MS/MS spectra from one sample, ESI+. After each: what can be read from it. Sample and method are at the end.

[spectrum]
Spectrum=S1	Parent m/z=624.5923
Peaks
> 272.260 5 <C16H34NO2+>
> 282.282 2
> 290.246 2
> 309.322 1
> 310.309 3
> 320.333 2
> 322.352 2
> 327.350 1
> 334.344 6
> 338.346 2
> 348.357 1
> 352.355 13
> 395.194 2
> 557.248 1
> 558.571 1
> 565.557 7 <C37H73O3+>
> 565.585 2
> 588.542 1
> 588.572 5 <C39H74NO2+>
> 606.442 1
> 606.583 100 <C39H76NO3+>
> 607.500 1
> 624.592 51 <precursor>
Assignment: Tentatively the lipid Cer 39:1;O3 (C39H77NO4, [M+H]+). Confidence 0.53. Observed at 12.2 min.

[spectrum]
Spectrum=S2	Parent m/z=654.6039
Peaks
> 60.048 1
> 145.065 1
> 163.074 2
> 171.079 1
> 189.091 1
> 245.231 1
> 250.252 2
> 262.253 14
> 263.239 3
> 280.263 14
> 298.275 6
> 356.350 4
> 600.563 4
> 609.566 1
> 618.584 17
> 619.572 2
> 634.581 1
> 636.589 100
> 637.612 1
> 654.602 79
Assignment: The ion is C40H80NO5+. Observed at 12.2 min.

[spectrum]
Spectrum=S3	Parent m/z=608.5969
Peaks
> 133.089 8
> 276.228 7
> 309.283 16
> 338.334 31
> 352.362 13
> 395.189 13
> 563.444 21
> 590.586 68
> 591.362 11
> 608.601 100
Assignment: Ion formula probably C39H78NO3+. Observed at 12.2 min.

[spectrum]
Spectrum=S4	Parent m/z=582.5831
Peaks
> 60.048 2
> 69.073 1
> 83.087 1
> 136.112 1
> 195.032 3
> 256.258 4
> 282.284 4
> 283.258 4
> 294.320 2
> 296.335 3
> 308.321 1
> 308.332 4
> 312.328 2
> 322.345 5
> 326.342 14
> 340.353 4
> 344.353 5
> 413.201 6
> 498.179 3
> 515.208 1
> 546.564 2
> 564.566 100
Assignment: The ion is C37H76NO3+. This scan alone may not settle the call. Observed at 12.3 min.

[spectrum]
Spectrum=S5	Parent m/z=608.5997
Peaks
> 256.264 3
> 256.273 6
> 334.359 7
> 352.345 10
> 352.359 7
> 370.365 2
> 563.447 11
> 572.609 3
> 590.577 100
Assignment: The ion is C39H78NO3+. Much of the strong signal is not assigned to this ion. Observed at 12.3 min.

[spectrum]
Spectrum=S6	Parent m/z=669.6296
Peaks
> 91.054 2
> 105.069 9 <C8H9+>
> 105.081 2
> 218.156 3
> 294.272 2
> 386.342 100 <C26H44NO+>
> 387.349 4
> 388.355 3
> 403.367 39 <C26H47N2O+>
Assignment: Tentatively CCCCCCCCCCCCCCCCCC(=O)NCc1cccc(CNC(=O)CCCCCCCCCCCCCCCCC)c1 or a related isomer (C44H80N2O2, [M+H]+). This scan alone may not settle the call. Confidence 0.56. Observed at 12.3 min.
Ranked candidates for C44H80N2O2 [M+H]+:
CCCCCCCCCCCCCCCCCC(=O)NCc1cccc(CNC(=O)CCCCCCCCCCCCCCCCC)c1, p=0.56
none of these, p=0.44

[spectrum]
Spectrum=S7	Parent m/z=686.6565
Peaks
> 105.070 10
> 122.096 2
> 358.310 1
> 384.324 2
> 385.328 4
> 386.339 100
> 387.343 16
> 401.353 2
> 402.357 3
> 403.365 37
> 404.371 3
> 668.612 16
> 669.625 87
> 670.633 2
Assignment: Ion formula probably C44H84N3O2+. Another ion of the same compound would help confirm this. Observed at 12.4 min.

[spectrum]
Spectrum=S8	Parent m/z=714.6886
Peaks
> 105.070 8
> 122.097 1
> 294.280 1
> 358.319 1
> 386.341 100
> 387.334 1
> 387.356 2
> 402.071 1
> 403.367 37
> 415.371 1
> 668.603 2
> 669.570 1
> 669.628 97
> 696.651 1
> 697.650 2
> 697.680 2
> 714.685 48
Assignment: Precursor loses C2H7N to 669.628. Low-mass fragments fit 105.070 C8H9+. Candidate ion formulas, none certain: C46H88N3O2+, score 0.36. Observed at 12.4 min.

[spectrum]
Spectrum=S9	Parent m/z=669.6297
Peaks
> 105.071 13 <C8H9+>
> 294.279 1
> 358.303 2
> 369.317 2
> 386.341 100 <C26H44NO+>
> 387.340 3
> 403.370 34 <C26H47N2O+>
> 669.629 74 <precursor>
Assignment: Tentatively CCCCCCCCCCCCCCCCCC(=O)NCc1cccc(CNC(=O)CCCCCCCCCCCCCCCCC)c1 or a related isomer (C44H80N2O2, [M+H]+). Confidence 0.60. Observed at 12.4 min.
Ranked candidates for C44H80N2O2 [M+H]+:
CCCCCCCCCCCCCCCCCC(=O)NCc1cccc(CNC(=O)CCCCCCCCCCCCCCCCC)c1, p=0.60
none of these, p=0.40

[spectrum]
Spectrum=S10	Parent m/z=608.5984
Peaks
> 60.046 1
> 97.100 1
> 256.266 10
> 320.322 4
> 334.345 8
> 352.365 12
> 370.366 8 <C23H48NO2+>
> 572.536 3
> 572.587 3
> 590.589 100 <C39H76NO2+>
> 608.592 40 <precursor>
Assignment: C39H78NO3+; most likely C39H77NO3 as [M+H]+. No structure assigned. Class: Sphingolipids. This scan alone may not settle the call. Confidence 0.85. Observed at 12.4 min.

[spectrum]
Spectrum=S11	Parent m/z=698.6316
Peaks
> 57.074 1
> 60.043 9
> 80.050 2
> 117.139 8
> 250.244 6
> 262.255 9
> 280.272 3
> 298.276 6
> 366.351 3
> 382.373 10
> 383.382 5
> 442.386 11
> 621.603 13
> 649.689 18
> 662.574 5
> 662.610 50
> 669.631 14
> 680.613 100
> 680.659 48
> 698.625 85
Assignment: Ion formula probably C42H84NO6+. Observed at 12.4 min.

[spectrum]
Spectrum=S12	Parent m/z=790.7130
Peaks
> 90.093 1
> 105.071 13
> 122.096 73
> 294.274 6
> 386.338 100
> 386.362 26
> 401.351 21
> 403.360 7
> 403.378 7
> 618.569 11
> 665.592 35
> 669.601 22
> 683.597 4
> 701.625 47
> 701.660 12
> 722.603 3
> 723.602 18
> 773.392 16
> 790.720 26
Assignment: Low-mass fragments fit 122.096 C8H12N+, 105.071 C8H9+. Observed at 12.4 min.

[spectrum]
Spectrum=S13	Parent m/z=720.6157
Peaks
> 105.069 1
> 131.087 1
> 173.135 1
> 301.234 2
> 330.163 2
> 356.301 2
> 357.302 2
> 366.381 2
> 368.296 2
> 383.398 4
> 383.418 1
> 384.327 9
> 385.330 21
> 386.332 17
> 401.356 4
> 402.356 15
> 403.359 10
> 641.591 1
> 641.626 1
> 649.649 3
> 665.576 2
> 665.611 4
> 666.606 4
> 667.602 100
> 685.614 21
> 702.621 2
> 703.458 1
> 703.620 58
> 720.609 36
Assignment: Ion formula probably C42H83NNaO6+. Another ion of the same compound would help confirm this. Much of the strong signal is not assigned to this ion. Observed at 12.4 min.

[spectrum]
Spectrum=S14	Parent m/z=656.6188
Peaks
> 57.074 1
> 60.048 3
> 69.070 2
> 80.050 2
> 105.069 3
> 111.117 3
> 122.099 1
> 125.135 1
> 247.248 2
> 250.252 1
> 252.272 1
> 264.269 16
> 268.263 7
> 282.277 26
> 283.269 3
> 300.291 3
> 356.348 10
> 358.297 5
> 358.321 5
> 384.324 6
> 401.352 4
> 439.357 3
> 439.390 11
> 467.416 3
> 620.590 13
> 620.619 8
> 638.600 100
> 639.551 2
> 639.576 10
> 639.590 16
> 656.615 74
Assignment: The ion is C40H82NO5+. Observed at 12.6 min.

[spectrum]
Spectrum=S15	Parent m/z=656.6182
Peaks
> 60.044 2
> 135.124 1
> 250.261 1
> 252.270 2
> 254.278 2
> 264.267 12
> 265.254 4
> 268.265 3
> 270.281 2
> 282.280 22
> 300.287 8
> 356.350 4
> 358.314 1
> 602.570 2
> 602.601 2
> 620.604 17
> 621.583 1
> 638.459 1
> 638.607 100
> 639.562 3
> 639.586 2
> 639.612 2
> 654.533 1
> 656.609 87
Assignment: Precursor loses H2O to 638.607. Candidate ion formulas, none certain: C40H82NO5+, score 0.94. If right, neutral C40H81NO5, [M+H]+. Assuming C40H82NO5+: fragment formulas: 638.607 C40H80NO4+, 282.280 C18H36NO+, 265.254 C18H33O+. Observed at 12.6 min.

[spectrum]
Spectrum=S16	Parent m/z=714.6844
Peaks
> 74.099 1
> 105.071 21
> 122.095 4
> 133.068 2
> 163.078 1
> 218.157 2
> 386.340 83 <C26H44NO+>
> 403.338 2
> 403.349 2
> 403.372 43
> 403.405 3
> 414.372 55 <C28H48NO+>
> 414.404 5 <C24H52N3O2+>
> 415.364 11
> 431.397 15 <C28H51N2O+>
> 431.421 5
> 669.569 1
> 669.635 45 <C44H81N2O2+>
> 696.644 6
> 696.663 9
> 697.612 4
> 697.659 100 <C46H85N2O2+>
> 697.683 32 <C46H87N3O+•>
> 698.389 5
Assignment: C46H88N3O2+; most likely C46H84N2O2 as [M+NH4]+. No structure assigned. Confidence 0.73. Observed at 13.1 min.
Ranked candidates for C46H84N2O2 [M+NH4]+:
CCCCCCCCCCCCCCCCCCCC(=O)NCc1cccc(CNC(=O)CCCCCCCCCCCCCCCCC)c1 (in silico), p=0.16
none of these, p=0.84

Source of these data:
Source given for the study: unidentified soil organisms
Mass spectrometer: TripleTOF 5600
Material: soil
Method: positive mode, TripleTOF 5600
Dataset: Nitrogen deposition soil samples
MassIVE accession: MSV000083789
